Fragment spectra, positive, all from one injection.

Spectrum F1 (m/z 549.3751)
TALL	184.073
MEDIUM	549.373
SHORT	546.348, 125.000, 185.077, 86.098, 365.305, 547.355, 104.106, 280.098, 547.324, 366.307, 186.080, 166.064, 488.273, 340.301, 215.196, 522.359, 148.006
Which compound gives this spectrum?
Tentatively the lipid LPC 20:2 (C28H54NO7P, [M+H]+). What was isolated is the M+1 isotope of that ion. Estimated probability 0.64. Eluted at 8.0 min.

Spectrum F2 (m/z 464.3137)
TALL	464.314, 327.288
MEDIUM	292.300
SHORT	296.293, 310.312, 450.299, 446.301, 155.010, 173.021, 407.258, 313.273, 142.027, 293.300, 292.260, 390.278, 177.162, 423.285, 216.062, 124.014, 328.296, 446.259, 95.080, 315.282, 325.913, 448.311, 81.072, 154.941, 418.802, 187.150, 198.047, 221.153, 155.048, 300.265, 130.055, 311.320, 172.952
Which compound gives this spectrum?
Composition C23H47NO6P+; not identified further. This scan alone may not settle the call. Eluted at 8.0 min.

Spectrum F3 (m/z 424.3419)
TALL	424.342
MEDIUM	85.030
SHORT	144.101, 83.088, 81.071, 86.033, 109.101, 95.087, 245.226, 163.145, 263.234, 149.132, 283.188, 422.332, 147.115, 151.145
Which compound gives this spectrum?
Composition C25H46NO4+; not identified further. This scan alone may not settle the call. Eluted at 7.7 min.

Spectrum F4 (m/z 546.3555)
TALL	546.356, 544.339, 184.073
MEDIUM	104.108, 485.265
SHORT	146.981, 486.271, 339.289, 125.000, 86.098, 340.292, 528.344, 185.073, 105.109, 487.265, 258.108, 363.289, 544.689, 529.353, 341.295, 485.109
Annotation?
Composition C28H53NO7P+; not identified further. This scan alone may not settle the call. Eluted at 7.8 min.

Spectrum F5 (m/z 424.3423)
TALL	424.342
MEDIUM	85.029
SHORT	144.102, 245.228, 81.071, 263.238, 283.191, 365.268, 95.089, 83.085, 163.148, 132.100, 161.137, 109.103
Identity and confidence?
Composition C25H46NO4+; not identified further. Likely class: Fatty Acyls. This scan alone may not settle the call. Estimated probability 0.95. Eluted at 7.7 min.
Fragment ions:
- 83.085 = C6H11+
- 85.029 = C4H5O2+
- 144.102 = C7H14NO2+
- 263.238 = C18H31O+ (C7H15NO3 lost)
- 283.191 = C16H27O4+ (C9H19N lost)
- 365.268 = C22H37O4+ (C3H9N lost)
- 424.342 = C25H46NO4+ (precursor)

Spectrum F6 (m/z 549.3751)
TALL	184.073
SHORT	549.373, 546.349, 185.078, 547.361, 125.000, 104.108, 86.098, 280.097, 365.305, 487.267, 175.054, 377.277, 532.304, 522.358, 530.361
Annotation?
Tentatively the lipid LPC 20:2 (C28H54NO7P, [M+H]+). What was isolated is the M+1 isotope of that ion. Estimated probability 0.66. Eluted at 8.0 min.

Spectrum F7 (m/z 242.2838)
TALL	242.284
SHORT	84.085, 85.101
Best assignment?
Ion formula probably C16H36N+. This scan alone may not settle the call. Eluted at 7.9 min.

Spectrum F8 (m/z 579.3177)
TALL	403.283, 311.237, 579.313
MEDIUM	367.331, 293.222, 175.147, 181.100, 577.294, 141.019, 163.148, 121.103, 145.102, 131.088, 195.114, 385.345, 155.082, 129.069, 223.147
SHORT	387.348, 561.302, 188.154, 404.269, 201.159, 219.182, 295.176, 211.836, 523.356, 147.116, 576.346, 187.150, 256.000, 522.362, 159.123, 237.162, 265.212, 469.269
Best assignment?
By mass alone: 163.148 C12H19+, 155.082 C7H11N2O2+, 147.116 C11H15+, 141.019 C6H5O4+, 129.069 C10H9+. Eluted at 7.9 min.

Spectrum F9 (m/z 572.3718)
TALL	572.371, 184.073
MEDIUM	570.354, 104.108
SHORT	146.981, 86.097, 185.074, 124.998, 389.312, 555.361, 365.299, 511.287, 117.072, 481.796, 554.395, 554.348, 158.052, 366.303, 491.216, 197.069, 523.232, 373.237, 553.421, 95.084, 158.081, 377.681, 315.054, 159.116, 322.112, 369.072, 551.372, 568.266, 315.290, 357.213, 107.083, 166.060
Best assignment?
Likely the lipid LPC 22:4 (C30H54NO7P, [M+H]+). Estimated probability 0.81. Eluted at 8.0 min.
Fragment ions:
- 86.097 = C5H12N+
- 104.108 = C5H14NO+
- 184.073 = C5H15NO4P+
- 572.371 = C30H55NO7P+ (precursor)

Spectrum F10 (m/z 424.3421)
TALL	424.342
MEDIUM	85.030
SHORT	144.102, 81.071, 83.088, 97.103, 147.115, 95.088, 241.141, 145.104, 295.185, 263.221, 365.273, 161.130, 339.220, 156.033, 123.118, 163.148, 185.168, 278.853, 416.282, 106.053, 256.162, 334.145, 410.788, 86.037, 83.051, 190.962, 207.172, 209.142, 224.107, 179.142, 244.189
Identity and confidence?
Composition C25H46NO4+; not identified further. This scan alone may not settle the call. Eluted at 7.8 min.

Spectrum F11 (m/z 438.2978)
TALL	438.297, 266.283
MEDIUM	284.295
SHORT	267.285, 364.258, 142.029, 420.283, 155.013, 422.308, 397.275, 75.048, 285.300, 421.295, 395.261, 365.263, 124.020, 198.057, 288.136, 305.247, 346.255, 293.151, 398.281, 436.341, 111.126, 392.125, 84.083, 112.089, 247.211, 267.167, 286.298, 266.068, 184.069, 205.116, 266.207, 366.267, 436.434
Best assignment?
Composition C21H45NO6P+; not identified further. This scan alone may not settle the call. Eluted at 7.8 min.

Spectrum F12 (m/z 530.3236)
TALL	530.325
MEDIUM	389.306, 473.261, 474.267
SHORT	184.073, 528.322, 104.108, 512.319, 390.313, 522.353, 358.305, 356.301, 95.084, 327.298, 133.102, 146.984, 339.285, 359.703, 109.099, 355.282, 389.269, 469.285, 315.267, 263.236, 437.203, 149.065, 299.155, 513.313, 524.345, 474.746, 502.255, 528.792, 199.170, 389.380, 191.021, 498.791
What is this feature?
Ion formula probably C27H49NO7P+. Eluted at 8.0 min.

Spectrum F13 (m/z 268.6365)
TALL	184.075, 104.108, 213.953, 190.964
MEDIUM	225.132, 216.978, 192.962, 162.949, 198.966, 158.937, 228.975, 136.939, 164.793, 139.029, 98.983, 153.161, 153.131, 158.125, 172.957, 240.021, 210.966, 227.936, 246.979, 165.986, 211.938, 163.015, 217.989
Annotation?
Reads as inorganic or metal-containing ion. Estimated probability 0.65. Eluted at 7.8 min.

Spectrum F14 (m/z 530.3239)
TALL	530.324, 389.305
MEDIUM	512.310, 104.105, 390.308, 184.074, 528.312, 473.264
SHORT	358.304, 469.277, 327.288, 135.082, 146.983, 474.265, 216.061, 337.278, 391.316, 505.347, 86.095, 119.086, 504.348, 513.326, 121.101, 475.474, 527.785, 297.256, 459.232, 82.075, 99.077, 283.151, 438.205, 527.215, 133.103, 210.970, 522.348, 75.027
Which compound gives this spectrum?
Composition C27H49NO7P+; not identified further. Eluted at 7.9 min.

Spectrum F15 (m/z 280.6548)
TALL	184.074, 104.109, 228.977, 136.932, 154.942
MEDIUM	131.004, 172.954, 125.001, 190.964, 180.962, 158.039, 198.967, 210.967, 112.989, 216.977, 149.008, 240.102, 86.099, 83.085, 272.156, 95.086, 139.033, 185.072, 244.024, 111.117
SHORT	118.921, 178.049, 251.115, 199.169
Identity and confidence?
Reads as inorganic or metal-containing ion. This scan alone may not settle the call. Estimated probability 0.78. Eluted at 7.9 min.

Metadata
Species: Mus musculus
Instrument: maXis
Health: SI, NASH, obese
Extract: ethanol-water (9:1)
Strain: C57Bl/6
Material: feces
Method: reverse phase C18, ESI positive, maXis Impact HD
Time: 11 months
Treatment: high-fat diet
Antibiotics: none
Study: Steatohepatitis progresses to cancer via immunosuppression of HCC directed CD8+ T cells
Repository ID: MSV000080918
